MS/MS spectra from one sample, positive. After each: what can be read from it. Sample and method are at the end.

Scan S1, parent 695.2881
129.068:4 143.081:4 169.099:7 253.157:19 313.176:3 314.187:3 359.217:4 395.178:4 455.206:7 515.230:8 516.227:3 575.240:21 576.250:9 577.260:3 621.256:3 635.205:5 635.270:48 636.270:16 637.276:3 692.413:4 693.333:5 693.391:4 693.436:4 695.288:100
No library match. No confident formula. Mass differences fit C2H4O2 to 635.270, C6H12O6 to 515.230. Retention 326 s.

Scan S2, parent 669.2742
95.050:4[C6H7O+] 143.071:5[C7H11O3+] 169.098:5 209.129:3 227.142:27 245.151:6[C14H22NaO2+] 287.165:9 309.146:7 347.190:5[C20H27O5+] 369.170:9[C20H26NaO5+] 429.189:13[C22H30NaO7+] 430.185:5 489.212:19[C24H34NaO9+] 490.224:5 549.232:38 550.234:14 609.253:67[C28H42NaO13+] 610.261:22 611.266:7 666.420:6 669.275:100[precursor]
Best ion formula, uncertain: C30H46NaO15+. Retention 315 s.

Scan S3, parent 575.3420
83.086:7[C6H11+] 97.100:20[C7H13+] 107.085:12[C8H11+] 125.094:57 135.079:6[C9H11O+] 143.106:9[C8H15O2+] 153.091:14[C9H13O2+] 171.101:88[C9H15O3+] 172.104:12 189.111:35[C9H17O4+] 227.127:100[C12H19O4+] 228.130:18 245.137:35[C12H21O5+] 246.142:5 277.178:7[C17H25O3+] 295.190:5[C17H27O4+] 337.102:8 338.110:4 365.135:7 369.227:54[C20H33O6+] 370.230:4 387.236:51[C20H35O7+] 388.238:17 397.222:17[C21H33O7+] 399.234:5[C21H35O7+] 415.233:35[C21H35O8+] 416.236:6 417.237:6 539.319:17[C29H47O9+] 540.323:9 557.328:24[C29H49O10+] 558.342:5 559.332:4
Best ion formula, uncertain: C29H51O11+. Retention 339 s.

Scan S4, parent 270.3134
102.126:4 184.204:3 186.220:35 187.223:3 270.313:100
Composition C18H40N+; not identified further. This scan alone may not settle the call. Retention 364 s.

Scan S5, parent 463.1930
233.077:5[C11H14NaO4+] 347.109:26[C16H20NaO7+] 348.116:4 349.107:1 461.180:1 461.212:3 461.250:5 461.290:3 463.194:100[precursor]
Likely formula C22H32O9 ([M+Na]+, ion C22H32NaO9+). Retention 317 s.

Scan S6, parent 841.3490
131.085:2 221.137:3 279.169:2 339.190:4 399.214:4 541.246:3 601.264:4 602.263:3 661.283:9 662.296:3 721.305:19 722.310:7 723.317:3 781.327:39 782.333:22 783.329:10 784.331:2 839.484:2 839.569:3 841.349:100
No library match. No confident formula. Mass differences fit C2H4O2 to 781.327, C6H12O6 to 661.283. Retention 338 s.

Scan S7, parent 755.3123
125.094:5[C6H14NaO+] 195.117:4 249.157:4 253.161:9[C18H21O+] 313.180:9 373.201:5 437.196:5 439.209:4[C24H32NaO6+] 515.224:13[C26H36NaO9+] 516.246:5 575.245:10[C28H40NaO11+] 576.248:8 635.269:34 636.276:17 695.288:50[C32H48NaO15+] 696.294:16 697.299:9[C32H50NaO15+] 753.424:7 753.495:8 755.316:100[precursor]
Best ion formula, uncertain: C34H52NaO17+. Retention 331 s.

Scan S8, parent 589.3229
83.082:21 93.068:12 111.080:12[C7H11O+] 125.094:26 153.091:17[C9H13O2+] 157.084:22 171.099:28 189.111:20[C9H17O4+] 203.108:11[C13H15O2+] 213.112:53[C11H17O4+] 227.126:100[C12H19O4+] 228.131:15 245.135:37[C19H17+] 247.126:11 337.104:21 351.206:13[C16H31O8+] 383.206:35[C20H31O7+] 397.218:41[C21H33O7+] 401.219:26[C20H33O8+] 402.217:20 415.235:15[C21H35O8+] 535.289:21[C29H43O9+] 553.300:27[C29H45O10+] 555.308:11 571.308:33[C29H47O11+]
Best ion formula, uncertain: C29H49O12+. Retention 334 s.

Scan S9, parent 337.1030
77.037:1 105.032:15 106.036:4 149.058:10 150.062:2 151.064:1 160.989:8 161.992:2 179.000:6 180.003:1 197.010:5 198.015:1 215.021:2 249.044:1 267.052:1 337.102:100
Composition C18H18NaO5+; not identified further. This ion alone may not settle the call. Retention 356 s.

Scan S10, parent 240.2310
67.051:2 71.084:3[C5H11+] 77.038:1[C6H5+] 81.069:2[C6H9+] 85.099:5[C6H13+] 95.084:6[C7H11+] 105.032:7 109.099:4 123.115:4 149.024:1 163.076:1 178.965:1 183.173:13[C12H23O+] 222.986:1 240.230:100[precursor]
Best ion formula, uncertain: C15H30NO+. Retention 306 s.

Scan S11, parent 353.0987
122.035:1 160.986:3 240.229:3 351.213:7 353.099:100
Best ion formula, uncertain: C18H18NaO6+. This scan alone may not settle the call. Retention 306 s.

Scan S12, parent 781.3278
135.078:3[C7H12NaO+] 195.118:4[C15H15+] 229.118:3[C13H18NaO2+] 279.173:14 280.173:3 339.201:7[C15H31O8+] 481.224:4 541.240:5 601.269:4 661.285:17 662.284:5 721.310:39 722.308:14 723.318:4 779.432:6 781.329:100[precursor]
Likely formula C36H54O17 ([M+Na]+, ion C36H54NaO17+). Retention 338 s.

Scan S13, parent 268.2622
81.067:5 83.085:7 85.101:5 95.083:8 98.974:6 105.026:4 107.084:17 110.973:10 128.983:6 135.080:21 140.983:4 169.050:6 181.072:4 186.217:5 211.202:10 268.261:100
Best ion formula, uncertain: C17H34NO+. This scan alone may not settle the call. Retention 344 s.

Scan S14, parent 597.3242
125.096:5[C8H13O+] 151.109:5[C8H16NaO+] 163.074:4[C8H12NaO2+] 211.091:8 227.127:6 387.240:5 391.210:5[C20H32NaO6+] 409.223:29 410.227:3 437.215:12[C21H34NaO8+] 438.220:3 594.331:4 594.376:4 595.343:26 597.325:100[precursor]
Best ion formula, uncertain: C29H50NaO11+. Retention 339 s.

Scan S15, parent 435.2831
97.100:5[C7H13+] 121.038:15[C6H5N2O+] 125.094:7 139.049:100[C6H7N2O2+] 140.054:5 163.073:4[C5H11N2O4+] 417.272:9[C24H37N2O4+] 433.252:13 435.281:51[precursor]
Likely formula C24H38N2O5 ([M+H]+, ion C24H39N2O5+). Retention 316 s.

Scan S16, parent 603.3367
97.100:9[C7H13+] 125.094:42 135.078:5 143.105:6[C8H15O2+] 153.090:15[C9H13O2+] 171.100:52[C9H15O3+] 172.103:5 189.112:20[C9H17O4+] 227.126:100[C12H19O4+] 228.128:13 245.137:10[C12H21O5+] 305.176:5[C18H25O4+] 379.210:8[C21H31O6+] 397.221:53[C21H33O7+] 398.222:9 415.231:52[C21H35O8+] 416.233:13 549.303:8[C30H45O9+] 550.313:5 567.318:15[C30H47O10+] 568.319:4 585.327:11[C30H49O11+] 586.328:6
Best ion formula, uncertain: C30H51O12+. Retention 344 s.

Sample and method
Source: Homo sapiens
Instrument: maXis
Treatment: before probiotic supplement
Method: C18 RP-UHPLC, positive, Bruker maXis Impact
Clinical group: pregnant
Material: rectal swab
Project: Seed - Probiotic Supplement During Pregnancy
